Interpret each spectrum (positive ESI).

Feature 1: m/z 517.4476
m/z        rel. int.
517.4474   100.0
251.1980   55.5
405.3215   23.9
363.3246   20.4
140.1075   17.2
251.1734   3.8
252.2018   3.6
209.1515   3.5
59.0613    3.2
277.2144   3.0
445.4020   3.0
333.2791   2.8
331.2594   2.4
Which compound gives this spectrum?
Small ions: 140.1075 C8H14NO+, 59.0613 C2H7N2+. Observed at 229 s.

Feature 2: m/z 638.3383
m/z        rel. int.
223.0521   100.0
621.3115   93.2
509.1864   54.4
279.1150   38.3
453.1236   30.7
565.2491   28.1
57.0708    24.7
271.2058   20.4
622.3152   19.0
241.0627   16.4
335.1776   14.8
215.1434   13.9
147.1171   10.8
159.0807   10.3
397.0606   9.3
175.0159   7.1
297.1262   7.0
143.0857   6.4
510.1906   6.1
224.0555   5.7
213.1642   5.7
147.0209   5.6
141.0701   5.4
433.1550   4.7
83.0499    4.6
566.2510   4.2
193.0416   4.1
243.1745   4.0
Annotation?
Tentatively CC(C)(C)c1ccc(OP2OCC3(CO2)COP(=O)(Oc2ccc(C(C)(C)C)cc2C(C)(C)C)OC3)c(C(C)(C)C)c1 (C33H50O7P2, [M+NH4]+). (p = 0.55). Observed at 231 s.
Annotated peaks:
- 57.0708 C4H9+
- 83.0499 C5H7O+
- 141.0701 C11H9+
- 143.0857 C11H11+
- 147.0209 C5H8O3P+
- 147.1171 C11H15+
- 159.0807 C11H11O+
- 175.0159 C6H8O4P+
- 213.1642 C16H21+
- 215.1434 C15H19O+
- 223.0521 C11H12O3P+
- 241.0627 C11H14O4P+
- 243.1745 C17H23O+
- 271.2058 C19H27O+
- 279.1150 C15H20O3P+
- 297.1262 C15H22O4P+
- 335.1776 C19H28O3P+
- 397.0606 C17H19O7P2+
- 433.1550 C19H31O7P2+
- 453.1236 C21H27O7P2+
- 509.1864 C25H35O7P2+
- 565.2491 C29H43O7P2+
- 621.3115 C33H51O7P2+
Chance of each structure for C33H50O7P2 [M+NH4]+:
- CC(C)(C)c1ccc(OP2OCC3(CO2)COP(=O)(Oc2ccc(C(C)(C)C)cc2C(C)(C)C)OC3)c(C(C)(C)C)c1, p=55%
- other, p=45%

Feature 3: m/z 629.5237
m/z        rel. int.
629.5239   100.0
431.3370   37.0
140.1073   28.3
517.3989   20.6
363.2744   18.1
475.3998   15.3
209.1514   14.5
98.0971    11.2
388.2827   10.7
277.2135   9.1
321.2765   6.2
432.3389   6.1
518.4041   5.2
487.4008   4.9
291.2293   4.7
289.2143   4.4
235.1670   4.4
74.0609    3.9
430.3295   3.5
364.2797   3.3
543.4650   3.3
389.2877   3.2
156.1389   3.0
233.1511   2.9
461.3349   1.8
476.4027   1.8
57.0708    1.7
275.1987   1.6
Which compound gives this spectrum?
Small ions: 156.1389 C9H18NO+, 140.1073 C8H14NO+, 98.0971 C6H12N+, 74.0609 C3H8NO+. Observed at 231 s.

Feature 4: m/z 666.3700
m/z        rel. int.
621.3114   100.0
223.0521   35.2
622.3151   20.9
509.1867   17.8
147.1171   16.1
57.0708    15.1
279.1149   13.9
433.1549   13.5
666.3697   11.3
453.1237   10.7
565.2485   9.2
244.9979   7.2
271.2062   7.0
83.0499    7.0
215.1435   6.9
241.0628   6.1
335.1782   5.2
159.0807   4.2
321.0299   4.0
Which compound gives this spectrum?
Small ions: 147.1171 C11H15+, 83.0499 C5H7O+. Tentative formulas, best first: C35H58NO7P2+ (score 0.19, explains 88%). Observed at 231 s.

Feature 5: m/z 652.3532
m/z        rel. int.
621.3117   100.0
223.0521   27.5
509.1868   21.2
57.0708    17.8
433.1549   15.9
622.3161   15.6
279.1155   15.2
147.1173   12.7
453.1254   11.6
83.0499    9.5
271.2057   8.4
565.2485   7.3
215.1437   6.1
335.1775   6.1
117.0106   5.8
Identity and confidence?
Losses from the precursor: CH5N to 621.3117. Small ions: 147.1173 C11H15+, 83.0499 C5H7O+. Observed at 233 s.

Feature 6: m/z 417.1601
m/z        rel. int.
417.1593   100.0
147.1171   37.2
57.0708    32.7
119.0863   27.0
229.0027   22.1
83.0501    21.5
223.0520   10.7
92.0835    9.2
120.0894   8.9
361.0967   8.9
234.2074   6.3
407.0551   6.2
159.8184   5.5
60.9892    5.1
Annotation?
Likely formula C19H30O6P2 ([M+H]+, ion C19H31O6P2+). This scan alone may not settle the call. (p = 0.75). Observed at 234 s.
Annotated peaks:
- 57.0708 C4H9+
- 83.0501 C5H7O+
- 119.0863 C9H11+
- 147.1171 C11H15+
- 223.0520 C11H12O3P+
- 229.0027 C5H11O6P2+
- 361.0967 C15H23O6P2+
- 417.1593 C19H31O6P2+ (precursor)
Chance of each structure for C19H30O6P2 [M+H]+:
- CC(C)(C)c1ccc(OP2OCC3(COP(O)OC3)CO2)c(C(C)(C)C)c1, p=28%
- other, p=72%

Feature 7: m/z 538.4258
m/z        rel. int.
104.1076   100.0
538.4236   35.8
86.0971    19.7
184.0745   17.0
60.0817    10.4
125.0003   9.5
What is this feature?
Likely formula C28H60NO6P ([M+H]+, ion C28H61NO6P+). Class: Glycerophospholipids. (p = 0.88). Observed at 235 s.
Annotated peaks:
- 60.0817 C3H10N+
- 86.0971 C5H12N+
- 104.1076 C5H14NO+
- 125.0003 C2H6O4P+
- 184.0745 C5H15NO4P+
- 538.4236 C28H61NO6P+ (precursor)

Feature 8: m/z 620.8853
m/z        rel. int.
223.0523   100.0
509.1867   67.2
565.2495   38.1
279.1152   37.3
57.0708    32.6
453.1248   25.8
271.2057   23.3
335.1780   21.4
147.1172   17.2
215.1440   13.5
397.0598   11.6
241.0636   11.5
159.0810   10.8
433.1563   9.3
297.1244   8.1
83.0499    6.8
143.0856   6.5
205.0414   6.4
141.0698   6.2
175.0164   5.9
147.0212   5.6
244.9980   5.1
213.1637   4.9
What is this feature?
Small ions: 147.1172 C11H15+, 143.0856 C11H11+, 83.0499 C5H7O+. Observed at 236 s.

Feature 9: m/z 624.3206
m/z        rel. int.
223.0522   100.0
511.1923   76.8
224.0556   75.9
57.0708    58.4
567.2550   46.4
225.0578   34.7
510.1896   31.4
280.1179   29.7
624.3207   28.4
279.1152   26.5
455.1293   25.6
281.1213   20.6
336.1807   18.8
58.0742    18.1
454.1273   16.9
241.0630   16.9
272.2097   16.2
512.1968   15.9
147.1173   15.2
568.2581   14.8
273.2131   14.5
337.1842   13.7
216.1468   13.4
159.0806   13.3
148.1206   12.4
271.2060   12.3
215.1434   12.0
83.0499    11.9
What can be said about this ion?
Small ions: 147.1173 C11H15+, 83.0499 C5H7O+. Observed at 236 s.

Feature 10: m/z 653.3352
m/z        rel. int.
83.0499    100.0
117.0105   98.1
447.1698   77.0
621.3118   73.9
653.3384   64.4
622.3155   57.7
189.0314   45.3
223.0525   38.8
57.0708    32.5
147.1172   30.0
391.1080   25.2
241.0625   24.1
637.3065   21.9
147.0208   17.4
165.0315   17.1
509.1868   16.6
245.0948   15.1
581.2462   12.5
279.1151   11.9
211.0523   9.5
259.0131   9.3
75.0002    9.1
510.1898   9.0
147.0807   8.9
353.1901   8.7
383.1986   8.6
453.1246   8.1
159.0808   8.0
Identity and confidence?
Ion formula probably C34H55O8P2+. (p = 0.59). Observed at 236 s.
Annotated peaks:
- 57.0708 C4H9+
- 83.0499 C5H7O+
- 147.0208 C5H8O3P+
- 147.0807 C10H11O+
- 147.1172 C11H15+
- 159.0808 C11H11O+
- 165.0315 C5H10O4P+
- 189.0314 C7H10O4P+
- 211.0523 C10H12O3P+
- 223.0525 C11H12O3P+
- 245.0948 C11H18O4P+
- 279.1151 C15H20O3P+
- 353.1901 C19H30O4P+
- 383.1986 C20H32O5P+
- 391.1080 C16H25O7P2+
- 453.1246 C21H27O7P2+
- 509.1868 C25H35O7P2+
- 581.2462 C29H43O8P2+
- 621.3118 C33H51O7P2+
- 637.3065 C33H51O8P2+
- 653.3384 C34H55O8P2+ (precursor)

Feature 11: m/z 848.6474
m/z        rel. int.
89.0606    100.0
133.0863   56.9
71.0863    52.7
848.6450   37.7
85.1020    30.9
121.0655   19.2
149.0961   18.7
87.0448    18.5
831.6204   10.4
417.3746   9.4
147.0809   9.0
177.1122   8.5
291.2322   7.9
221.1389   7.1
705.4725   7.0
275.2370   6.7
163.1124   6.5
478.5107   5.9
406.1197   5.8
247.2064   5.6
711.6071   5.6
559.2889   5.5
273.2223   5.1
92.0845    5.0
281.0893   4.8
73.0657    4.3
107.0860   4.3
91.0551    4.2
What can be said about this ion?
Tentatively CCCCCCCCCCCCCCCCCCc1ccc(OCCOCCOCCOCCOCCOCCOCCOCCOCCOCCOCCO)cc1 or a related isomer (C46H86O12, [M+NH4]+). Class: Phenol ethers. (p = 0.63). Observed at 236 s.
Annotated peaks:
- 71.0863 C5H11+
- 73.0657 C4H9O+
- 85.1020 C6H13+
- 87.0448 C4H7O2+
- 91.0551 C7H7+
- 107.0860 C8H11+
- 121.0655 C8H9O+
- 147.0809 C10H11O+
- 149.0961 C10H13O+
- 163.1124 C11H15O+
- 247.2064 C17H27O+
- 273.2223 C19H29O+
- 291.2322 C19H31O2+
- 417.3746 C28H49O2+
- 831.6204 C46H87O12+
- 848.6450 C46H90NO12+ (precursor)
Chance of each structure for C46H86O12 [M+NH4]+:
- CCCCCCCCCCCCCCCCCCc1ccc(OCCOCCOCCOCCOCCOCCOCCOCCOCCOCCOCCO)cc1, p=63%
- other, p=37%

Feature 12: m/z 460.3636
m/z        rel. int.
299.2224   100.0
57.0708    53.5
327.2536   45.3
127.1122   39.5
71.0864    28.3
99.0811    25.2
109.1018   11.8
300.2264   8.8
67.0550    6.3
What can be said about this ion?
Ion formula probably C25H50NO6+. Observed at 236 s.
Annotated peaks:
- 57.0708 C4H9+
- 67.0550 C5H7+
- 71.0864 C5H11+
- 99.0811 C6H11O+
- 109.1018 C8H13+
- 127.1122 C8H15O+
- 299.2224 C17H31O4+
- 327.2536 C19H35O4+

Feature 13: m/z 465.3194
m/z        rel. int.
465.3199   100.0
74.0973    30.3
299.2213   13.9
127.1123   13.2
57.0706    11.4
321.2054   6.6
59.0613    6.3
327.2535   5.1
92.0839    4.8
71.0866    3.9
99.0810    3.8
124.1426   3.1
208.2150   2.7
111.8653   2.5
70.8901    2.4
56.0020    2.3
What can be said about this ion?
Composition C25H46NaO6+; not identified further. Class: Glycerolipids. (p = 0.99). Observed at 239 s.
Annotated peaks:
- 57.0706 C4H9+
- 71.0866 C5H11+
- 99.0810 C6H11O+
- 127.1123 C8H15O+
- 299.2213 C15H32NaO4+
- 321.2054 C17H30NaO4+
- 327.2535 C19H35O4+
- 465.3199 C25H46NaO6+ (precursor)

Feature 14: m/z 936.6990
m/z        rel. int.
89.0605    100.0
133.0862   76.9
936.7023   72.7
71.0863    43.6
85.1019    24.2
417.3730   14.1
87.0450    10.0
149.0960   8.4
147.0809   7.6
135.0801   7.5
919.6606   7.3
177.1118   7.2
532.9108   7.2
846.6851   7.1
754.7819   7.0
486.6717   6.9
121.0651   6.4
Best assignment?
Small ions: 133.0862 C6H13O3+, 121.0651 C8H9O+, 89.0605 C4H9O2+, 87.0450 C4H7O2+, 85.1019 C6H13+, 71.0863 C5H11+. Possible markers: 133.0862 (polyethylene glycol unit), 89.0605 (polyethylene glycol unit). Observed at 240 s.

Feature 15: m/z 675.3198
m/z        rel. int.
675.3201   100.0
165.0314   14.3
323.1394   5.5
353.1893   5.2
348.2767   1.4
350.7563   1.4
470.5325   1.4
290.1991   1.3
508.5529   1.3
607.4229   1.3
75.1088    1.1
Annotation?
Tentative formulas, best first: C40H48KN2O5+ (score 0.09, explains 65%). Observed at 242 s.

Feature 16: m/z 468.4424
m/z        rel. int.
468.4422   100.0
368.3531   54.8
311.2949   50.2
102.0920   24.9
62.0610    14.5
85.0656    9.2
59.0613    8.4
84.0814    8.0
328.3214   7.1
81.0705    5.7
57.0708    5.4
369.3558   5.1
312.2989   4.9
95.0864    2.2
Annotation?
[M+H]+ of C29H57NO3; probably CCCCCCCCCCCCCCCCCC(=O)OCCN1C(C)(C)CC(O)CC1(C)C or a near isomer. Class: Fatty Acyls. (p = 0.71). Observed at 246 s.
Annotated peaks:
- 57.0708 C4H9+
- 62.0610 C2H8NO+
- 81.0705 C6H9+
- 84.0814 C5H10N+
- 85.0656 C5H9O+
- 95.0864 C7H11+
- 102.0920 C5H12NO+
- 311.2949 C20H39O2+
- 328.3214 C20H42NO2+
- 368.3531 C23H46NO2+
- 468.4422 C29H58NO3+ (precursor)
Chance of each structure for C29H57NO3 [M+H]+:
- CCCCCCCCCCCCCCCCCC(=O)OCCN1C(C)(C)CC(O)CC1(C)C, p=71%
- other, p=29%

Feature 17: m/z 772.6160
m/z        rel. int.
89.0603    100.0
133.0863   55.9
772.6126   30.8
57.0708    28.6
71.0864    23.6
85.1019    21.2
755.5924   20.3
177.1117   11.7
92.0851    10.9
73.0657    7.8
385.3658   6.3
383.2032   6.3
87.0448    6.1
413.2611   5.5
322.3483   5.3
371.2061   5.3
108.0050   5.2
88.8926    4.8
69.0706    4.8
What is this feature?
Tentatively CCCCCCCCCCCCCCCCCCOCCOCCOCCOCCOCCOCCOCCOCCOCCOCCOCCO or a related isomer (C40H82O12, [M+NH4]+). Class: Organooxygen compounds. (p = 0.56). Observed at 248 s.
Annotated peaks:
- 57.0708 C4H9+
- 69.0706 C5H9+
- 71.0864 C5H11+
- 73.0657 C4H9O+
- 85.1019 C6H13+
- 87.0448 C4H7O2+
- 89.0603 C4H9O2+
- 133.0863 C6H13O3+
- 322.3483 C22H44N+
- 755.5924 C40H83O12+
- 772.6126 C40H86NO12+ (precursor)
Chance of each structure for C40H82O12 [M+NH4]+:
- CCCCCCCCCCCCCCCCCCOCCOCCOCCOCCOCCOCCOCCOCCOCCOCCOCCO, p=56%
- other, p=44%

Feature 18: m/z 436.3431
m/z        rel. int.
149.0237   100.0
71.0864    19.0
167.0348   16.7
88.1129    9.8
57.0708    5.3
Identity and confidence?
Likely formula C26H42O4 ([M+NH4]+, ion C26H46NO4+). Class: Benzene and substituted derivatives. (p = 0.92). Observed at 250 s.
Annotated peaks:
- 57.0708 C4H9+
- 71.0864 C5H11+
- 149.0237 C8H5O3+
- 167.0348 C8H7O4+
Chance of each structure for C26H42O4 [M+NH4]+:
- Dinonyl phthalate, CCCCCCCCCOC(=O)c1ccccc1C(=O)OCCCCCCCCC, p=11%
- Octyl decyl phthalate, CCCCCCCCCCOC(=O)c1ccccc1C(=O)OCCCCCCCC, p=5%
- 1-O-heptyl 2-O-undecyl benzene-1,2-dicarboxylate, CCCCCCCCCCCOC(=O)c1ccccc1C(=O)OCCCCCCC, p=4%
- bis(2-ethylheptyl) benzene-1,2-dicarboxylate, CCCCCC(CC)COC(=O)c1ccccc1C(=O)OCC(CC)CCCCC, p=3%
- other, p=77%

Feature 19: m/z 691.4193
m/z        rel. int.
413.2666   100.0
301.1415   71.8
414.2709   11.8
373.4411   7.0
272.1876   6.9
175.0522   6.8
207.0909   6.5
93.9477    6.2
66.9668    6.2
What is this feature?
Likely formula C40H60O8 ([M+Na]+, ion C40H60NaO8+). (p = 0.82). Observed at 251 s.
Annotated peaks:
- 301.1415 C16H22NaO4+
- 413.2666 C24H38NaO4+

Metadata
Source: Homo sapiens
Study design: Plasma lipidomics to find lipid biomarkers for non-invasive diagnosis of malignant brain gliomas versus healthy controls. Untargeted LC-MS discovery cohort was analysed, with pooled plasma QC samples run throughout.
Extract: chloroform/methanol (2:1)
Method: positive mode (ESI+)
Material: plasma
Data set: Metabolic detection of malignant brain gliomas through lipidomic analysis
